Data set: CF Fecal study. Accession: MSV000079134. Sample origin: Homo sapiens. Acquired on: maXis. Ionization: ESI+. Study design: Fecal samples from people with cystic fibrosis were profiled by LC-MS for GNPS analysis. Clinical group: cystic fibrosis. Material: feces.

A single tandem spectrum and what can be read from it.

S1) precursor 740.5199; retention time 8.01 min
149.0265 39
283.2662 41
306.2788 999 C20H36NO+
307.2829 310
308.2919 192
310.3133 55
317.2056 50
319.2256 700 C20H31O3+
320.2263 166
337.2755 39
433.2281 61
737.4996 58
738.5042 54
Which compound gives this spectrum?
Tentatively LNAPE 18:2/N-18:2, CCCCCC=CCC=CCCCCCCCC(=O)NCCOP(=O)(O)OCC(O)COC(=O)CCCCCCCC=CCC=CCCCCC or a related isomer (C41H74NO8P, [M+H]+). Estimated probability 0.67.
Chance of each structure for C41H74NO8P [M+H]+: 0.67 LNAPE 18:2/N-18:2, CCCCCC=CCC=CCCCCCCCC(=O)NCCOP(=O)(O)OCC(O)COC(=O)CCCCCCCC=CCC=CCCCCC; 0.33 not listed
